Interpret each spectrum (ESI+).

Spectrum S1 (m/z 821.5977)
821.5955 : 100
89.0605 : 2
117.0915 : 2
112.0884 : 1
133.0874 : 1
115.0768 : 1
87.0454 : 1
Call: C42H86NaO13+; most likely C42H86O13 as [M+Na]+. No structure assigned. Class: Organooxygen compounds. This ion alone may not settle the call. Estimated probability 0.86. Retention 6.3 min.
Fragment ions: 89.0605 = C4H9O2+; 117.0915 = C6H13O2+; 821.5955 = precursor

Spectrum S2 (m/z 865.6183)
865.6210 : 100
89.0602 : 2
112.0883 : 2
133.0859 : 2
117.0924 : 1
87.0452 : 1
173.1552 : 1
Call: C44H90NaO14+; most likely C44H90O14 as [M+Na]+. No structure assigned. This ion alone may not settle the call. Estimated probability 0.85. Retention 6.3 min.
Fragment ions: 89.0602 = C4H9O2+; 133.0859 = C6H13O3+; 865.6210 = precursor

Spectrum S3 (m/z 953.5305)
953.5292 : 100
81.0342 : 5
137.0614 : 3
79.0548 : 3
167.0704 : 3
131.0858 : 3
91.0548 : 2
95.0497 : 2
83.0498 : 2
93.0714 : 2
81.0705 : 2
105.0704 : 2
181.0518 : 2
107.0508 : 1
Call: Best ion formula, uncertain: C46H81O20+. Retention 3.9 min.
Fragment ions: 79.0548 = C6H7+; 81.0342 = C5H5O+; 81.0705 = C6H9+; 83.0498 = C5H7O+; 91.0548 = C7H7+; 95.0497 = C6H7O+; 105.0704 = C8H9+; 131.0858 = C10H11+; 167.0704 = C9H11O3+; 953.5292 = precursor

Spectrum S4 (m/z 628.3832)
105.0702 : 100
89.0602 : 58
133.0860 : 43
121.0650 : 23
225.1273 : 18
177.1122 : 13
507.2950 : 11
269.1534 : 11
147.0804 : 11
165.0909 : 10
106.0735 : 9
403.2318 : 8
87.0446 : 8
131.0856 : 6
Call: By mass alone: 133.0860 C6H13O3+, 131.0856 C10H11+, 121.0650 C8H9O+, 105.0702 C8H9+, 89.0602 C4H9O2+, 87.0446 C4H7O2+. Tentative formulas, best first: C36H54NO8+, score 0.45. Retention 5.3 min.

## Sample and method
Listed for the study as a whole: Homo sapiens, environmental samples
Mass spectrometer: Orbitrap (Q-Exactive)
Study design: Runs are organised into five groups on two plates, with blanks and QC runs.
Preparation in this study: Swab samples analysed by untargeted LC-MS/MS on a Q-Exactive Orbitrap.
This injection: material: swab
MassIVE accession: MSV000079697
